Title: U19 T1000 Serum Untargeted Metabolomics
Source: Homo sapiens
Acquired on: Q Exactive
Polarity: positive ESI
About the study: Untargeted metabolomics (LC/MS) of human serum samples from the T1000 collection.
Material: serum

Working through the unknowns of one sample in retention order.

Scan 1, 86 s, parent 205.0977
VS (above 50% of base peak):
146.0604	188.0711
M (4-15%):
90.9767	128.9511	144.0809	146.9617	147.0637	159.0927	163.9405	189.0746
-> Likely Tryptophan, NC(Cc1c[nH]c2ccccc12)C(=O)O (C11H12N2O2, [M+H]+). Likely class: Indoles and derivatives.
Chance of each structure for C11H12N2O2 [M+H]+: Tryptophan, NC(Cc1c[nH]c2ccccc12)C(=O)O: 0.82; not listed: 0.18
Assigned peaks: 188.0711 C11H10NO2+; 159.0927 C10H11N2+ tryptophan immonium; 146.0604 C9H8NO+; 144.0809 C10H10N+

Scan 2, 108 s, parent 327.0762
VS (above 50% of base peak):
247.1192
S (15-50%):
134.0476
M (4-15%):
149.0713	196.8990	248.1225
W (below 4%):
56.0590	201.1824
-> Tentative composition C12H15N4O5S+.
Assigned peaks: 247.1192 C12H15N4O2+; 149.0713 C8H9N2O+; 134.0476 C7H6N2O+•

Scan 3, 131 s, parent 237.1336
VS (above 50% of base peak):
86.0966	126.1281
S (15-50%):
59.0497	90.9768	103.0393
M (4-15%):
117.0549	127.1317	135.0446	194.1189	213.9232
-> Low-mass fragments fit 126.1281 C8H16N+, 117.0549 C5H9O3+, 103.0393 C4H7O3+, 86.0966 C5H12N+, 59.0497 C3H7O+. No formula scored well. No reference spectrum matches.
